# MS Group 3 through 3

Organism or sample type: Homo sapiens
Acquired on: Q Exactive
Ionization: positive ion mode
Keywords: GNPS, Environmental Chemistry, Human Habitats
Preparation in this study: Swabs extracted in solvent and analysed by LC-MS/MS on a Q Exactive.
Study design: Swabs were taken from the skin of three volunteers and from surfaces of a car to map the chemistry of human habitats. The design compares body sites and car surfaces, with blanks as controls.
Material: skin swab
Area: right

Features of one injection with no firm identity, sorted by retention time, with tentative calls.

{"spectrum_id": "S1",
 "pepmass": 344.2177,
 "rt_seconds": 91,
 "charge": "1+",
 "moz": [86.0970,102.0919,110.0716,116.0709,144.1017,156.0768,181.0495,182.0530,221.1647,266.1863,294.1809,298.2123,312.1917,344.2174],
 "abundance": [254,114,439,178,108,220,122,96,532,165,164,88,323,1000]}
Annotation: Candidate ion formulas, none certain: C16H30N3O5+ (85% of fragment height). Top candidate: [M+H]+ of C16H29N3O5. Assuming C16H30N3O5+: main product ions: 312.1917 C15H26N3O4+, 221.1647 C13H21N2O+, 110.0716 C5H8N3+, 86.0970 C5H12N+. Neutral losses: CH4O to 312.1917, CH2O2 to 298.2123.

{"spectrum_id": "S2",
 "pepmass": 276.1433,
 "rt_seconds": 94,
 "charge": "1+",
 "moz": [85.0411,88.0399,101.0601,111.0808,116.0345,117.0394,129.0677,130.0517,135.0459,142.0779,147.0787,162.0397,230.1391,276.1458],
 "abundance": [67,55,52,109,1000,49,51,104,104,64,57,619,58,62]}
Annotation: Peaks explained: 230.1391 C11H20NO4+, 162.0397 C5H8NO5+, 116.0345 C4H6NO3+, 111.0808 C7H11O+. Tentative composition C12H22NO6+. (p = 0.69)

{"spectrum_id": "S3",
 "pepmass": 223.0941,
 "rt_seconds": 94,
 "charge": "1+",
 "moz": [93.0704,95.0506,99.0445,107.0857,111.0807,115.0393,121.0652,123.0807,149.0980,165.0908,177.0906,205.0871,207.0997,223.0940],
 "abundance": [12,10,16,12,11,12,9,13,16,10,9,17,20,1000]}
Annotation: By mass alone: 115.0393 C5H7O3+, 111.0807 C7H11O+, 107.0857 C8H11+, 99.0445 C5H7O2+, 93.0704 C7H9+.

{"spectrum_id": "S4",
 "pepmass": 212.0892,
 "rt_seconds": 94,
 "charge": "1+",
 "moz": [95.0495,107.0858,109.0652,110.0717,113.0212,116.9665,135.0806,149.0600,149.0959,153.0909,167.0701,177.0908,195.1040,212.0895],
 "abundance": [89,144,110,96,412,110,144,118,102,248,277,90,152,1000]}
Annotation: Peaks explained: 113.0212 C3H6NaO3+, 109.0652 C7H9O+, 107.0858 C8H11+. Tentative composition C8H15NNaO4+.

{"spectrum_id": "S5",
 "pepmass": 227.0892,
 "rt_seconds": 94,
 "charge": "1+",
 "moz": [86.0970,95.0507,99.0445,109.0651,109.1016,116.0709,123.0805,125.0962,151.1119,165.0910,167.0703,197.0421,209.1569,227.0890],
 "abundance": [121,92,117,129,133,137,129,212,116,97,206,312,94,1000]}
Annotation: By mass alone: 116.0709 C5H10NO2+, 99.0445 C5H7O2+.

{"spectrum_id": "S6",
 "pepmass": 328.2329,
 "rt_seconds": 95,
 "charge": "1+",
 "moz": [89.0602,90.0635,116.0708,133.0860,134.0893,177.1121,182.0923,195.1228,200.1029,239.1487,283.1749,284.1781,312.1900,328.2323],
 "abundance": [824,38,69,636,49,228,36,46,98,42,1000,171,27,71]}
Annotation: Assigned ions: 283.1749 C12H27O7+, 177.1121 C8H17O4+, 133.0860 C6H13O3+, 89.0602 C4H9O2+. [M+NH4]+ of C14H30O7; best candidate, uncertain: CCOCCOCCOCCOCCOCCOCCO. Class: Organooxygen compounds. (p = 0.61).
Candidates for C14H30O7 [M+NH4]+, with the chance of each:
CCOCCOCCOCCOCCOCCOCCO (0.61)
none of these (0.39)

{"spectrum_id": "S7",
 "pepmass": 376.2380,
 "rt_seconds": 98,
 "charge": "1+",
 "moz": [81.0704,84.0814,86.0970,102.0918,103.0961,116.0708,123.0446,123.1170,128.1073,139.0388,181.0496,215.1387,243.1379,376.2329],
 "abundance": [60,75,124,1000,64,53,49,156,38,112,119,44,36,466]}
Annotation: Tentative composition C24H30N3O+. (p = 0.57).
Candidates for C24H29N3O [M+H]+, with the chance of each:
CCC(=C(c1ccccc1)c1cnn(OCCCN(C)C)c1)c1ccccc1 (0.08)
CCC(=C(c1ccccc1)c1ccnn1OCCCN(C)C)c1ccccc1 (0.05)
none of these (0.87)

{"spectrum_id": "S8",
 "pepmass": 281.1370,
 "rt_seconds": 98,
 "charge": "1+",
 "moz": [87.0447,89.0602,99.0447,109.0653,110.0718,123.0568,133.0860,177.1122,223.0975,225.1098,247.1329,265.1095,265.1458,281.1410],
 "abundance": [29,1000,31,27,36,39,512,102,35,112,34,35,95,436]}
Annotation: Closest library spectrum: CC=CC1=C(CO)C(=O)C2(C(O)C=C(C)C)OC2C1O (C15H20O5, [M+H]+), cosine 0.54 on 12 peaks; too weak to name it. Candidate ion formulas, none certain: C15H21O5+ (56% of fragment height). By mass alone: 133.0860 C6H13O3+, 89.0602 C4H9O2+. Possible markers: 133.0860 (polyethylene glycol unit), 89.0602 (polyethylene glycol unit).

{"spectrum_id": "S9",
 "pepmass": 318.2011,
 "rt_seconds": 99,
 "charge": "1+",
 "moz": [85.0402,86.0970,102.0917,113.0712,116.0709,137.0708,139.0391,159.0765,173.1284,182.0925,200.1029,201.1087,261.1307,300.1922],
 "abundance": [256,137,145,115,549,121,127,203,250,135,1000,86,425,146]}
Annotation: Tentative composition C14H28N3O5+. (p = 0.61)

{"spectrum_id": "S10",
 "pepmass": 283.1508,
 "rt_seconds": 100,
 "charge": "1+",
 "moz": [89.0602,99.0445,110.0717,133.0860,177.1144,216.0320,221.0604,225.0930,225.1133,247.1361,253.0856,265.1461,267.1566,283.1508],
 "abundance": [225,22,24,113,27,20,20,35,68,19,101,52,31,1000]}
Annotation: Tentative composition C13H24NaO5+. (p = 0.53)

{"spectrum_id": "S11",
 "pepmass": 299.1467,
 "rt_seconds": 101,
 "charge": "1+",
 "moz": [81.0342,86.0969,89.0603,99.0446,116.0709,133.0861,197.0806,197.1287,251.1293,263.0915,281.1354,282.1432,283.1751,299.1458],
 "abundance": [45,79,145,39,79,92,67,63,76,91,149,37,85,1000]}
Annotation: Neutral losses: H2O to 281.1354. By mass alone: 133.0861 C6H13O3+, 116.0709 C5H10NO2+, 99.0446 C5H7O2+, 89.0603 C4H9O2+, 86.0969 C5H12N+, 81.0342 C5H5O+. Possible markers: 133.0861 (polyethylene glycol unit), 89.0603 (polyethylene glycol unit), 86.0969 (leucine or isoleucine immonium).

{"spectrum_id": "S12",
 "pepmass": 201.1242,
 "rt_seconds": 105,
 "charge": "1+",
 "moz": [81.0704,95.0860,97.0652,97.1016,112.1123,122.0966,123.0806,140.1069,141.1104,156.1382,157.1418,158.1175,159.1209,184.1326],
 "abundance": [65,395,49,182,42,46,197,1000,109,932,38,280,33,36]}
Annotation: Tentative composition C9H17N2O3+. The call may need more than this one scan. (p = 0.71)

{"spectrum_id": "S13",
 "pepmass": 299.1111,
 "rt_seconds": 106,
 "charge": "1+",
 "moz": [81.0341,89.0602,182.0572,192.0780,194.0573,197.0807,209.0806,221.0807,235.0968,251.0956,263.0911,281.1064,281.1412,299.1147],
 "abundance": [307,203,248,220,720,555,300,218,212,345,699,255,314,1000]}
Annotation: Neutral losses: 2 H2O to 263.0911. By mass alone: 89.0602 C4H9O2+, 81.0341 C5H5O+. Possible markers: 89.0602 (polyethylene glycol unit).

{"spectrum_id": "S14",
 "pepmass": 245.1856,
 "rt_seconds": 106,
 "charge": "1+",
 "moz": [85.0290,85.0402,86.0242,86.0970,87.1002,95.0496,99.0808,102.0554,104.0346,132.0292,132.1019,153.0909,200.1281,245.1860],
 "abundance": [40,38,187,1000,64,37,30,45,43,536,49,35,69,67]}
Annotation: Tentatively Leucylleucine, CC(C)CC(N)C(=O)NC(CC(C)C)C(=O)O or a related isomer (C12H24N2O3, [M+H]+). (p = 0.51).
Candidates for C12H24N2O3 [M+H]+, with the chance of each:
Leucylleucine, CC(C)CC(N)C(=O)NC(CC(C)C)C(=O)O (0.51)
H-Leu-Ile-OH, CCC(C)C(NC(=O)C(N)CC(C)C)C(=O)O (0.05)
H-Ile-Leu-OH, CCC(C)C(N)C(=O)NC(CC(C)C)C(=O)O (0.04)
Isoleucylisoleucine, CCC(C)C(N)C(=O)NC(C(=O)O)C(C)CC (0.03)
none of these (0.37)

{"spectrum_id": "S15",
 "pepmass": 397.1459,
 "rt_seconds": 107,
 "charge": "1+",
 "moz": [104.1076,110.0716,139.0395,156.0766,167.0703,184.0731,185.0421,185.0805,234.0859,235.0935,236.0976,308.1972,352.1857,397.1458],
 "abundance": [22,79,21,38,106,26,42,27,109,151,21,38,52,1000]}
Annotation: Neutral losses: C6H10O5 to 235.0935. By mass alone: 156.0766 C6H10N3O2+, 139.0395 C7H7O3+, 104.1076 C5H14NO+.

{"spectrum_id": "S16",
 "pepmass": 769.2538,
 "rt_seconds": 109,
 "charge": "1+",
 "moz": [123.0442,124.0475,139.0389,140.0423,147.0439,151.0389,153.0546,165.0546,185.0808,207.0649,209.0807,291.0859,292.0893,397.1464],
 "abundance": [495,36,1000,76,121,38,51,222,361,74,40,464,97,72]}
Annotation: Assigned ions: 291.0859 C15H15O6+, 139.0389 C7H7O3+, 123.0442 C7H7O2+. Tentative composition C35H45O19+. (p = 0.67)

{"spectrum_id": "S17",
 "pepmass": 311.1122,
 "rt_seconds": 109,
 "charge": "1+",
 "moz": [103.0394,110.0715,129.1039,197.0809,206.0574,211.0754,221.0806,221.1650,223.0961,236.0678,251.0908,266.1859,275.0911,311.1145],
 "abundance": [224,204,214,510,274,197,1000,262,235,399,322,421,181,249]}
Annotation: Neutral losses: 2 H2O to 275.0911, C2H4O2 to 251.0908. By mass alone: 103.0394 C4H7O3+.

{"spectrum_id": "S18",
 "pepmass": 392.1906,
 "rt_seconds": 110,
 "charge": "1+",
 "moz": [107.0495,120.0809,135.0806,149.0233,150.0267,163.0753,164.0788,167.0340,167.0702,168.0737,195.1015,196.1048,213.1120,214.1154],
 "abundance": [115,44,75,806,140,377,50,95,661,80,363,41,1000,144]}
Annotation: Tentatively Dihydrosyringin, COc1cc(CCCO)cc(OC)c1OC1OC(CO)C(O)C(O)C1O or a related isomer (C17H26O9, [M+NH4]+). (p = 0.62).
Candidates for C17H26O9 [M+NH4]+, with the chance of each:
Dihydrosyringin, COc1cc(CCCO)cc(OC)c1OC1OC(CO)C(O)C(O)C1O (0.62)
none of these (0.38)

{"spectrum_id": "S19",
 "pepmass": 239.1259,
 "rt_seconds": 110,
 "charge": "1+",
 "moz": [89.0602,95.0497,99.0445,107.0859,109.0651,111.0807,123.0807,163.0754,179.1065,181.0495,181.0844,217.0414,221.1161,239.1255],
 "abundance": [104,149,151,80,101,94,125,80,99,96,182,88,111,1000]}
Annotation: Tentative composition C11H20NaO4+. The call may need more than this one scan. (p = 0.62)

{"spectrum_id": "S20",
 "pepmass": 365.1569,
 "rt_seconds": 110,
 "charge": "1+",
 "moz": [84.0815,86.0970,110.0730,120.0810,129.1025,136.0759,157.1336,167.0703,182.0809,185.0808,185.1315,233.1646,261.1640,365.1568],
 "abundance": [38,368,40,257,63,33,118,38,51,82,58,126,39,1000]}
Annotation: By mass alone: 136.0759 C8H10NO+, 129.1025 C6H13N2O+, 120.0810 C8H10N+, 86.0970 C5H12N+, 84.0815 C5H10N+. Possible markers: 120.0810 (phenylalanine immonium), 86.0970 (leucine or isoleucine immonium).

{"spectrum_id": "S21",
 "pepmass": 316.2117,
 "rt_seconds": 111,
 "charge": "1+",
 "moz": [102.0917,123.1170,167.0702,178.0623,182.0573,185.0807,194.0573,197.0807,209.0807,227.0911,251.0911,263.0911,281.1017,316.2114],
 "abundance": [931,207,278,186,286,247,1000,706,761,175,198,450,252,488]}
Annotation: Tentative composition C16H30NO5+. This scan alone may not settle the call. Some main peaks are unassigned, so the spectrum may be mixed.

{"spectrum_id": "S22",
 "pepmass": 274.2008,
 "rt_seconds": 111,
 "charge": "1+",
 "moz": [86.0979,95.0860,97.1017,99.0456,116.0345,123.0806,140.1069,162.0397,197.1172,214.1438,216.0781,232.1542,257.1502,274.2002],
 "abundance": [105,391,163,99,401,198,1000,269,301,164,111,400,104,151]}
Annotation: Tentative composition C14H28NO4+. This scan alone may not settle the call. (p = 0.84)

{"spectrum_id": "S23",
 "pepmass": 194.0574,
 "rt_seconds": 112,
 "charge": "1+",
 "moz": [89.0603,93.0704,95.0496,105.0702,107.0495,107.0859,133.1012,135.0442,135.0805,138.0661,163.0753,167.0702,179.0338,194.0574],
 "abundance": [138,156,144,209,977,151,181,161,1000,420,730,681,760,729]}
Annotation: By mass alone: 138.0661 C6H8N3O+, 95.0496 C6H7O+, 89.0603 C4H9O2+.

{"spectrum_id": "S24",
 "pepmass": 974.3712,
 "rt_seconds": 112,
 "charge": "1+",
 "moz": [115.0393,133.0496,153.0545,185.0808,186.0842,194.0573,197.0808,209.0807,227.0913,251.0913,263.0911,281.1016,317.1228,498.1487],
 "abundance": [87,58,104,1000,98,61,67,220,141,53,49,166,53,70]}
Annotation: Tentative composition C40H64NO26+. (p = 0.67)

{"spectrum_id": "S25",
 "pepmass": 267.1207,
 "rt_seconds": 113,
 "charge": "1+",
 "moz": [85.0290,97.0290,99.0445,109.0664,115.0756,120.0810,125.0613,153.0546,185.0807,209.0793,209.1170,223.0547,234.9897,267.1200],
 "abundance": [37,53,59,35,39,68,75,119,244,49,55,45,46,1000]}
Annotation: By mass alone: 120.0810 C8H10N+, 115.0756 C6H11O2+, 99.0445 C5H7O2+, 97.0290 C5H5O2+, 85.0290 C4H5O2+. Possible markers: 120.0810 (phenylalanine immonium).

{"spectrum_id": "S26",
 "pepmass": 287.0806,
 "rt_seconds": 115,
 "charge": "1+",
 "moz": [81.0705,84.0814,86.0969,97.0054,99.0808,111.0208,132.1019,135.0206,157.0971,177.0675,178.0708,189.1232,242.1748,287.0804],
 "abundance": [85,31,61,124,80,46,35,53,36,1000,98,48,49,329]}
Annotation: Tentatively CCC1(COP(C)(=O)OC)COP(C)(=O)OC1 or a related isomer (C9H20O6P2, [M+H]+). (p = 0.51).
Candidates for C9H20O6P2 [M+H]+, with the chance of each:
CCC1(COP(C)(=O)OC)COP(C)(=O)OC1 (0.38)
COP1(=O)OC(C)(P(=O)(OC)OC)CC1(C)C (0.06)
none of these (0.56)

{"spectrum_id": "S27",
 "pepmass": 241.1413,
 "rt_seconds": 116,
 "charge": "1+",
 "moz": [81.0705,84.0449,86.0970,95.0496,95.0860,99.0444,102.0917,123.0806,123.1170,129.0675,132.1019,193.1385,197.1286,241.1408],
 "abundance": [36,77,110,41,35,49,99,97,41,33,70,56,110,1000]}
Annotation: Neutral losses: CH4S to 193.1385. By mass alone: 102.0917 C5H12NO+, 86.0970 C5H12N+. Possible markers: 86.0970 (leucine or isoleucine immonium).

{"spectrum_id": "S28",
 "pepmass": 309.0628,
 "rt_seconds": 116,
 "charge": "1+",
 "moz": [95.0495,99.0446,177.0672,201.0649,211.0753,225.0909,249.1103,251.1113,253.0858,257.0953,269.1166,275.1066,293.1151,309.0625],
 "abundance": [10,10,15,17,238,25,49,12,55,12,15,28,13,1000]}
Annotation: Tentative composition C9H20NaO6P2+. This ion alone may not settle the call.

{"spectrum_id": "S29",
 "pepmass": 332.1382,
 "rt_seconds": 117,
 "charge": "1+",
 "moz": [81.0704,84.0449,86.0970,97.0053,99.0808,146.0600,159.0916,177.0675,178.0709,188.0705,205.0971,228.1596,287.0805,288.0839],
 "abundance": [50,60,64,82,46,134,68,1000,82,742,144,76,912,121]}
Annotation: Candidate ion formulas, none certain: C12H22N5O4S+ (83% of fragment height). Neutral losses: C2H7N to 287.0805. By mass alone: 159.0916 C10H11N2+, 86.0970 C5H12N+, 84.0449 C4H6NO+.
